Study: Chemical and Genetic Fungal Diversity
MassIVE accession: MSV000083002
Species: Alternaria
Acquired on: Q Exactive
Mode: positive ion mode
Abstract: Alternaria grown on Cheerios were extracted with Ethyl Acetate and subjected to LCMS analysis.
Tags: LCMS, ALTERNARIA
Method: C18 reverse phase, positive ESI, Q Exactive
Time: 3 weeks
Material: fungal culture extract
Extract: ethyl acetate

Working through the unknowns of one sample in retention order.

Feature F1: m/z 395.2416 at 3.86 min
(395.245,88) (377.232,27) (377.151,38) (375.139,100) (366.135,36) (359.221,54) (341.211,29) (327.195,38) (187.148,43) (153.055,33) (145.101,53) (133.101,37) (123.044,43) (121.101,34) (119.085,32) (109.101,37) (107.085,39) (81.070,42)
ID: Neutral losses: H2O to 377.232, 2 H2O to 359.221, 3 H2O to 341.211. Low-mass fragments fit 153.055 C8H9O3+, 145.101 C11H13+, 123.044 C7H7O2+, 119.085 C9H11+, 109.101 C8H13+, 107.085 C8H11+, 81.070 C6H9+. Formula: undetermined. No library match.

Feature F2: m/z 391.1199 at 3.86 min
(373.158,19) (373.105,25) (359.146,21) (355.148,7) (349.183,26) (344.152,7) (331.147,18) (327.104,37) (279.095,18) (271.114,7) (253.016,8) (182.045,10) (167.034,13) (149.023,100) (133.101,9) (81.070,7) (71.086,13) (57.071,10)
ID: Tentative composition C20H23O6S+. Another ion of the same compound would help confirm this. Confidence 0.70.
Assigned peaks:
327.104 C19H19O3S+ (CH2O2 + H2O lost)
271.114 C17H19OS+ (C3H4O5 lost)
253.016 C11H9O5S+ (C9H14O lost)
167.034 C8H7O4+
149.023 C8H5O3+
81.070 C6H9+
71.086 C5H11+
57.071 C4H9+

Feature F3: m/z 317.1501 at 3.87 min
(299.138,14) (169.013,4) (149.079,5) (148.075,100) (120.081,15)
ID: Tentative composition C17H21N2O4+. Confidence 0.81.
Assigned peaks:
299.138 C17H19N2O3+ (H2O lost)
148.075 C9H10NO+ (C8H11NO3 lost)
120.081 C8H10N+ (C9H11NO4 lost)

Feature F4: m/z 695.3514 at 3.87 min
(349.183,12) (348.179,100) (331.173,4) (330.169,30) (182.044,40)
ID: Tentative composition C38H51N2O10+. Confidence 0.53.
Assigned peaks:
348.179 C19H26NO5+
330.169 C19H24NO4+
182.044 C8H8NO4+

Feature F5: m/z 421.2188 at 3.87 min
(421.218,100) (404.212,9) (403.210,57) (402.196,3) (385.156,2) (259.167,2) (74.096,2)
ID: Likely formula C21H34O7 ([M+Na]+, ion C21H34NaO7+).

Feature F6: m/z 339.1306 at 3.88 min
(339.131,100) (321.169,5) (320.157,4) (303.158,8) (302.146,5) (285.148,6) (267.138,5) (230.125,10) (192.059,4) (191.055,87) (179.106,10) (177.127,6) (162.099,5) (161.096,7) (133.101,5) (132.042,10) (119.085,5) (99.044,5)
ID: Tentative composition C17H20N2NaO4+. Another ion of the same compound would help confirm this. Confidence 0.80.
Assigned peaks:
339.131 C17H20N2NaO4+ (precursor)
191.055 C8H10NNaO3+•
179.106 C11H15O2+ (C6H5N2NaO2 lost)
177.127 C12H17O+ (C5H3N2NaO3 lost)
161.096 C11H13O+ (C6H7N2NaO3 lost)
132.042 C6H7NNaO+
119.085 C9H11+
99.044 C5H7O2+

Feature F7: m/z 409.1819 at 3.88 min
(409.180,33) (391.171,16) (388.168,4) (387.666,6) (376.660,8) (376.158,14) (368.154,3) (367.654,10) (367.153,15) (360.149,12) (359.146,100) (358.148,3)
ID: Likely formula C19H30O8 ([M+Na]+, ion C19H30NaO8+). A better scan would help confirm this. Confidence 0.75.
Assigned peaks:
409.180 C19H30NaO8+ (precursor)
391.171 C19H28NaO7+ (H2O lost)

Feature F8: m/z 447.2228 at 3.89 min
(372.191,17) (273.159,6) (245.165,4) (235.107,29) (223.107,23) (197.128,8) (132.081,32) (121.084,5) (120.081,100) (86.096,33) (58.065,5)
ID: Likely formula C22H30N4O6 ([M+H]+, ion C22H31N4O6+). Confidence 0.72.
Assigned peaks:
372.191 C20H26N3O4+ (C2H5NO2 lost)
273.159 C16H21N2O2+ (C6H10N2O4 lost)
235.107 C12H15N2O3+
223.107 C11H15N2O3+
197.128 C10H17N2O2+
132.081 C9H10N+
120.081 C8H10N+
86.096 C5H12N+
58.065 C3H8N+

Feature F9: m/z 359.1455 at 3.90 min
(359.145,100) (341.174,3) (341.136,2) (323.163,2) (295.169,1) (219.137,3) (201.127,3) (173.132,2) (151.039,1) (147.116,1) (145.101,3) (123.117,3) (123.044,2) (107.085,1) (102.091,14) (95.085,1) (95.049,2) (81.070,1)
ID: Likely formula C18H24O6 ([M+Na]+, ion C18H24NaO6+). A better scan would help confirm this. Confidence 0.80.
Chance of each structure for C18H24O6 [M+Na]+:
Dihydrotetrodecamycin, CC1OC(=O)C2=C1OC1C(O)C3(O)CCCCC3C(C)(C2=O)C1C (19%)
none of these (81%)
Assigned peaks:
359.145 C18H24NaO6+ (precursor)
341.136 C18H22NaO5+ (H2O lost)
219.137 C14H19O2+ (C4H5NaO4 lost)
201.127 C14H17O+ (C4H7NaO5 lost)
173.132 C13H17+ (C5H7NaO6 lost)
151.039 C8H7O3+
145.101 C11H13+
123.117 C9H15+
123.044 C7H7O2+
107.085 C8H11+
95.085 C7H11+
95.049 C6H7O+
81.070 C6H9+

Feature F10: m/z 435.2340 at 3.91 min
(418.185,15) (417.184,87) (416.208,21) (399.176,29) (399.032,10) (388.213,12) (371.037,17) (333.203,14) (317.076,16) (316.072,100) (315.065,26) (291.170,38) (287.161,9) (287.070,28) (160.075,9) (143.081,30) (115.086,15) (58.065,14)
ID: Low-mass fragments fit 143.081 C6H11N2O2+, 115.086 C5H11N2O+, 58.065 C3H8N+. Formula: undetermined. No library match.

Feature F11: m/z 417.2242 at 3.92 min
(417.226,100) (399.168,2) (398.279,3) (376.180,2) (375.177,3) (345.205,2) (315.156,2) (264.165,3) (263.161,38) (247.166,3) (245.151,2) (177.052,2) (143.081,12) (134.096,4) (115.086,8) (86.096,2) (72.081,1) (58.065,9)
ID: Likely formula C22H34O6 ([M+Na]+, ion C22H34NaO6+). Confidence 0.76.
Assigned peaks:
417.226 C22H34NaO6+ (precursor)
375.177 C19H28NaO6+ (C3H6 lost)
345.205 C21H29O4+ (CH5NaO2 lost)
315.156 C17H24NaO4+ (C5H10O2 lost)
263.161 C14H24NaO3+ (C8H10O3 lost)
247.166 C14H24NaO2+ (C8H10O4 lost)
245.151 C14H22NaO2+ (C8H12O4 lost)
177.052 C8H10NaO3+

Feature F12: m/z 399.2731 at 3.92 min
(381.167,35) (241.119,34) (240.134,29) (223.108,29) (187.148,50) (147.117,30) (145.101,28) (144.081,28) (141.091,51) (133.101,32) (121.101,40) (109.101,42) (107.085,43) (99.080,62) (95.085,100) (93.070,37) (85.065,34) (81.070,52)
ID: Tentative composition C22H39O6+. Confidence 0.83.
Assigned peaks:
240.134 C13H20O4+•
187.148 C14H19+
145.101 C11H13+
141.091 C8H13O2+
109.101 C8H13+
107.085 C8H11+
99.080 C6H11O+
95.085 C7H11+
93.070 C7H9+
85.065 C5H9O+
81.070 C6H9+

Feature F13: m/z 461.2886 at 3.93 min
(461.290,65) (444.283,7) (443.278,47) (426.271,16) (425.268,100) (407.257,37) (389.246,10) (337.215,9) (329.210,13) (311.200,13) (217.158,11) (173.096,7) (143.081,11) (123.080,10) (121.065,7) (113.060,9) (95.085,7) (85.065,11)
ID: Likely formula C27H40O6 ([M+H]+, ion C27H41O6+). Confidence 0.78.
Assigned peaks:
461.290 C27H41O6+ (precursor)
443.278 C27H39O5+ (H2O lost)
425.268 C27H37O4+ (2 H2O lost)
407.257 C27H35O3+ (3 H2O lost)
389.246 C27H33O2+ (H8O4 lost)
329.210 C21H29O3+ (C6H12O3 lost)
311.200 C21H27O2+ (C6H14O4 lost)
217.158 C15H21O+
173.096 C12H13O+
123.080 C8H11O+
121.065 C8H9O+
113.060 C6H9O2+
95.085 C7H11+
85.065 C5H9O+

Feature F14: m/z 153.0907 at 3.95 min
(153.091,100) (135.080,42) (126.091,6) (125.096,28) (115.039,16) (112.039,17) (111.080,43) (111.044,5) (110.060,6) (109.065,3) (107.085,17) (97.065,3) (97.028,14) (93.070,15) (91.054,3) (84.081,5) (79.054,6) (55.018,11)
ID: Neutral losses: H2O to 135.080, CO to 125.096, C2H2O to 111.080, CH2O2 to 107.085. Low-mass fragments fit 135.080 C9H11O+, 125.096 C8H13O+, 111.080 C7H11O+, 111.044 C6H7O2+, 110.060 C6H8NO+, 109.065 C7H9O+, 107.085 C8H11+, 97.065 C6H9O+, 97.028 C5H5O2+, 93.070 C7H9+, 91.054 C7H7+, 84.081 C5H10N+, 79.054 C6H7+, 55.018 C3H3O+. Formula: undetermined. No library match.

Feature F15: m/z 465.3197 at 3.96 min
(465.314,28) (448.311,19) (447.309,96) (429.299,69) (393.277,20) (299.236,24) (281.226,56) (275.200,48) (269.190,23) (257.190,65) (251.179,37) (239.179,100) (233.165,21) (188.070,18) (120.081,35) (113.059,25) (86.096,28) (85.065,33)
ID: Neutral losses: H2O to 447.309, 2 H2O to 429.299. Low-mass fragments fit 120.081 C8H10N+, 113.059 C6H9O2+, 86.096 C5H12N+, 85.065 C5H9O+. Possible markers: 120.081 (phenylalanine immonium), 86.096 (leucine or isoleucine immonium). Formula: undetermined. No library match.
